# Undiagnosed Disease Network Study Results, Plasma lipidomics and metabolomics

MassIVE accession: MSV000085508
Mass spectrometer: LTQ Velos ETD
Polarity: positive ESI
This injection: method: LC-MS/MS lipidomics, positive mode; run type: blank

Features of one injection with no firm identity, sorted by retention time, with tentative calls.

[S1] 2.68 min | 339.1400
[339.143 100% C15H24NaO7+ precursor, 279.120 20% C13H20NaO5+, 209.078 12% C9H14NaO4+, 123.041 9% C5H8NaO2+, 251.125 5% C12H20NaO4+, 191.104 4% C10H16NaO2+, 256.964 4%, 225.073 3% C9H14NaO5+, 251.089 3% C11H16NaO5+, 193.083 3% C9H14NaO3+]
Result: Ion formula probably C15H24NaO7+. The call may need more than this one scan.

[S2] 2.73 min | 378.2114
[99.044 100% C5H7O2+, 97.064 67% C6H9O+, 141.090 60% C8H13O2+, 115.075 54% C6H11O2+, 113.059 45% C6H9O2+, 101.059 41% C5H9O2+, 123.080 38% C8H11O+, 142.099 35%, 131.070 28% C6H11O3+, 157.085 26% C8H13O3+]
Result: Ion formula probably C17H32NO8+. This ion alone may not settle the call.

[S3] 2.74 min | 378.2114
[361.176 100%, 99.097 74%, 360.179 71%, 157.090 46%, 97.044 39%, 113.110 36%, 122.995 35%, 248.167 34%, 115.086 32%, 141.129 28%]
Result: Fragments with one fitting formula: 115.086 C5H11N2O+.

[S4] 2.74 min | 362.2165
[99.044 100% C5H7O2+, 97.064 76% C6H9O+, 113.059 52% C6H9O2+, 101.059 39% C5H9O2+, 123.080 35% C8H11O+, 111.080 26% C7H11O+, 115.075 25% C6H11O2+, 141.089 17%, 131.070 15% C6H11O3+, 157.086 14% C8H13O3+]
Result: Likely formula C17H28O7 ([M+NH4]+, ion C17H32NO7+).

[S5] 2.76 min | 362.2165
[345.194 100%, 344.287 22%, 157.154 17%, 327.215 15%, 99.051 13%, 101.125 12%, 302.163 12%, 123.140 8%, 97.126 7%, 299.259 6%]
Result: The ion is C17H32NO7+. A better scan would help confirm this.

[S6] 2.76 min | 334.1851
[97.064 100% C6H9O+, 101.060 75% C5H9O2+, 115.075 65% C6H11O2+, 215.127 60% C11H19O4+, 99.044 59% C5H7O2+, 169.086 43% C9H13O3+, 113.059 39% C6H9O2+, 123.080 34% C8H11O+, 131.070 32% C6H11O3+, 111.080 31% C7H11O+]
Result: Likely formula C15H24O7 ([M+NH4]+, ion C15H28NO7+). A better scan would help confirm this.

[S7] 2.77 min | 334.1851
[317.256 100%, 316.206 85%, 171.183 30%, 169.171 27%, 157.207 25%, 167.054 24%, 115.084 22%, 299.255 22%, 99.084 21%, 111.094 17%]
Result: Ion formula probably C15H28NO7+. A better scan would help confirm this. Much of the strong signal is not assigned to this ion.

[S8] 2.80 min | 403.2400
[283.263 100% C18H35O2+, 255.120 82% C8H19N2O7+, 197.079 60%, 164.929 39%, 183.063 38%, 343.153 37%, 271.097 36%, 123.080 32% C8H11O+, 189.051 28% C6H9N2O5+, 284.267 26%]
Result: Ion formula probably C19H35N2O7+. This ion alone may not settle the call.

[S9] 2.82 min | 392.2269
[99.044 100% C5H7O2+, 113.059 74% C6H9O2+, 97.064 60% C6H9O+, 115.075 54% C6H11O2+, 123.080 47% C8H11O+, 101.059 32% C5H9O2+, 374.233 32%, 157.086 21% C8H13O3+, 164.106 21% C10H14NO+, 131.069 19% C6H11O3+]
Result: Ion formula probably C19H30N5O4+. A better scan would help confirm this.

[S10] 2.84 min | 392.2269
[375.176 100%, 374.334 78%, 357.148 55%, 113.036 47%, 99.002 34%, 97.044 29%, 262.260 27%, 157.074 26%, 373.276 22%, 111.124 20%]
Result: Ion formula probably C19H30N5O4+. A better scan would help confirm this. Much of the strong signal is not assigned to this ion.

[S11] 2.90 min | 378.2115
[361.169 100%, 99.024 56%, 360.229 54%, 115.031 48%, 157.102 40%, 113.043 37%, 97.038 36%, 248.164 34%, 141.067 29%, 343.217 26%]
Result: Fragments with one fitting formula: 157.102 C12H13+.

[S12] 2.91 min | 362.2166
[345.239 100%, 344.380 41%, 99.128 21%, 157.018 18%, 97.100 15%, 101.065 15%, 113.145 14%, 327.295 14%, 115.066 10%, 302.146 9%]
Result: The ion is C17H32NO7+. A better scan would help confirm this. Much of the strong signal is not assigned to this ion.

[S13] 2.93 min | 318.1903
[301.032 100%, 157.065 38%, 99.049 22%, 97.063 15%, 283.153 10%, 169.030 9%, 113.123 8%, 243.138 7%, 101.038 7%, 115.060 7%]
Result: The ion is C15H28NO6+. A better scan would help confirm this. Much of the strong signal is not assigned to this ion.

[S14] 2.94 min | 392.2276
[99.044 100% C5H7O2+, 97.064 85% C6H9O+, 113.059 68% C6H9O2+, 115.075 46% C6H11O2+, 101.059 41% C5H9O2+, 123.080 40% C8H11O+, 111.080 33% C7H11O+, 157.085 25% C8H13O3+, 131.070 22% C6H11O3+, 127.075 22% C7H11O2+]
Result: Ion formula probably C18H34NO8+.

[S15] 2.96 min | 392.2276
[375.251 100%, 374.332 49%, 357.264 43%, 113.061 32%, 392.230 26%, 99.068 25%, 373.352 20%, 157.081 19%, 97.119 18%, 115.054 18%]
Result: Ion formula probably C19H30N5O4+. A better scan would help confirm this. Much of the strong signal is not assigned to this ion.

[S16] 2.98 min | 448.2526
[97.064 100% C6H9O+, 115.075 75% C6H11O2+, 169.085 70% C9H13O3+, 99.044 63% C5H7O2+, 113.059 46% C6H9O2+, 123.080 41% C8H11O+, 131.070 36% C6H11O3+, 101.059 30% C5H9O2+, 109.065 28% C7H9O+, 111.080 23% C7H11O+]
Result: Ion formula probably C21H38NO9+.

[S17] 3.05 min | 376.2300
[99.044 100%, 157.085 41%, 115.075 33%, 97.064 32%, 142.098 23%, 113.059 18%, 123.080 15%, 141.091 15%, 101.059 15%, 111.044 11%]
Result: Formula candidates: C16H35NNaO7+ (100% of fragment height); C18H34NO7+ (100% of fragment height). The first would be C16H35NO7 as [M+Na]+. Assuming C16H35NNaO7+: fragment formulas: 157.085 C8H13O3+, 141.091 C8H13O2+, 123.080 C8H11O+, 115.075 C6H11O2+, 113.059 C6H9O2+, 111.044 C6H7O2+, 101.059 C5H9O2+, 99.044 C5H7O2+, 97.064 C6H9O+.

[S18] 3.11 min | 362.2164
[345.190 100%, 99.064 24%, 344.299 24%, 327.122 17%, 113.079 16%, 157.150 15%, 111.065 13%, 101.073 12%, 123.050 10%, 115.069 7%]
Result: The ion is C17H32NO7+. A better scan would help confirm this.

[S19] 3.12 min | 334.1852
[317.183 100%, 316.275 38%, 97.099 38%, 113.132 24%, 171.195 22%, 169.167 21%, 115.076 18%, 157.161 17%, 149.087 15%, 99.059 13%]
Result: The ion is C15H28NO7+. A better scan would help confirm this.

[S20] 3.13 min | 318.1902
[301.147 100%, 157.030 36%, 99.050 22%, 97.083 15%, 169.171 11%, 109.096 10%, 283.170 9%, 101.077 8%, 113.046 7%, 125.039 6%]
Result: The ion is C15H28NO6+. A better scan would help confirm this. Much of the strong signal is not assigned to this ion.

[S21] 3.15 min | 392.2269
[99.044 100% C5H7O2+, 113.059 62% C6H9O2+, 97.064 55% C6H9O+, 123.080 39% C8H11O+, 115.075 30% C6H11O2+, 101.059 27% C5H9O2+, 131.070 26% C6H11O3+, 150.026 23%, 111.080 23% C7H11O+, 127.075 22% C7H11O2+]
Result: Ion formula probably C18H34NO8+.

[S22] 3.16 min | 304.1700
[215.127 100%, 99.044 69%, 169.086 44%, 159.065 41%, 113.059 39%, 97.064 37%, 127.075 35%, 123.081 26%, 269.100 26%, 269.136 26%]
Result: Unknown.

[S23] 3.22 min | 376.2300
[99.044 100% C5H7O2+, 157.086 42% C8H13O3+, 97.064 37% C6H9O+, 115.075 32% C6H11O2+, 142.098 29%, 113.059 22% C6H9O2+, 141.090 18% C8H13O2+, 123.080 13% C8H11O+, 101.060 13% C5H9O2+, 111.080 12% C7H11O+]
Result: Ion formula probably C18H34NO7+. A better scan would help confirm this.

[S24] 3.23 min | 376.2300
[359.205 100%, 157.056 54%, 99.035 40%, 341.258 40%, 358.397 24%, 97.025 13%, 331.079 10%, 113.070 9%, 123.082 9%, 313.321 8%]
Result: Ion formula probably C18H34NO7+. A better scan would help confirm this. Much of the strong signal is not assigned to this ion.

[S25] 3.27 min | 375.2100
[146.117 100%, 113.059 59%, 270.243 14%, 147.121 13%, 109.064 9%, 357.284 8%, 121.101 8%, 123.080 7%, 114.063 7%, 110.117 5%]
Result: Fragments with one fitting formula: 121.101 C9H13+. Formula candidates: C21H31N2O2S+ (65% of fragment height).

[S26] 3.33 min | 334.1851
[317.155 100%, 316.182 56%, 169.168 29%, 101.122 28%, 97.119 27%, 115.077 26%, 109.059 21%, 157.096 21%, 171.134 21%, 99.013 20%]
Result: Ion formula probably C15H28NO7+. A better scan would help confirm this. Much of the strong signal is not assigned to this ion.

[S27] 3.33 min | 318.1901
[99.044 100% C5H7O2+, 97.064 42% C6H9O+, 157.085 42% C8H13O3+, 115.075 32% C6H11O2+, 101.059 15% C5H9O2+, 113.059 10% C6H9O2+, 141.091 7% C8H13O2+, 318.189 7% C15H28NO6+ precursor, 123.080 6% C8H11O+, 169.085 6% C9H13O3+]
Result: Likely formula C15H24O6 ([M+NH4]+, ion C15H28NO6+).
Structure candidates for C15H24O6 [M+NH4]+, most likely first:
CC=COC1C(C2COC(C)(C)O2)OC2OC(C)(C)OC21 (0.11)
something else (0.89)

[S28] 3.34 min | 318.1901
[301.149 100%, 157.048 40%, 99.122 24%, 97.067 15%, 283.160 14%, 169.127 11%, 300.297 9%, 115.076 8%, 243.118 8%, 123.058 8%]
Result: The ion is C15H28NO6+. A better scan would help confirm this. Much of the strong signal is not assigned to this ion.

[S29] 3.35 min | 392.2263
[99.044 100% C5H7O2+, 113.059 72% C6H9O2+, 97.064 59% C6H9O+, 101.059 45% C5H9O2+, 115.075 45% C6H11O2+, 123.080 38% C8H11O+, 131.070 28% C6H11O3+, 111.080 28% C7H11O+, 374.226 25%, 127.075 25% C7H11O2+]
Result: Ion formula probably C18H34NO8+.

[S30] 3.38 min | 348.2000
[113.059 100% C6H9O2+, 97.064 72% C6H9O+, 99.044 69% C5H7O2+, 169.086 63% C9H13O3+, 101.059 52% C5H9O2+, 127.075 46% C7H11O2+, 115.075 41% C6H11O2+, 123.081 40% C8H11O+, 145.048 28% C6H9O4+, 330.205 27%]
Result: Likely formula C16H26O7 ([M+NH4]+, ion C16H30NO7+).

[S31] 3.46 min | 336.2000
[318.207 100%, 97.064 63% C6H9O+, 164.107 48% C10H14NO+, 115.075 47% C6H11O2+, 222.147 45%, 204.138 41% C13H18NO+, 131.070 41% C6H11O3+, 318.245 40%, 109.101 36% C8H13+, 159.940 29%]
Result: Ion formula probably C15H30NO7+. A better scan would help confirm this.

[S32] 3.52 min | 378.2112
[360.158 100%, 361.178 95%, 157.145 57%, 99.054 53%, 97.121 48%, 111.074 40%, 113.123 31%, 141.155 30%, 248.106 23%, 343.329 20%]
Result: Ion formula probably C17H32NO8+. A better scan would help confirm this. Much of the strong signal is not assigned to this ion.

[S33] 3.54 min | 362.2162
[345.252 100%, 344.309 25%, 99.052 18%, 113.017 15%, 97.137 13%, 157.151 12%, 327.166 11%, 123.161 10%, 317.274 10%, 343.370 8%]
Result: The ion is C17H32NO7+. A better scan would help confirm this. Much of the strong signal is not assigned to this ion.

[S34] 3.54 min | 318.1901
[99.044 100% C5H7O2+, 97.064 44% C6H9O+, 157.085 42% C8H13O3+, 115.075 38% C6H11O2+, 101.059 15% C5H9O2+, 113.059 10% C6H9O2+, 318.190 8% C15H28NO6+ precursor, 109.065 7% C7H9O+, 169.086 7% C9H13O3+, 95.085 6% C7H11+]
Result: Likely formula C15H24O6 ([M+NH4]+, ion C15H28NO6+).
Structure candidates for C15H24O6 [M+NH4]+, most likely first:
CC=COC1C(C2COC(C)(C)O2)OC2OC(C)(C)OC21 (0.11)
something else (0.89)
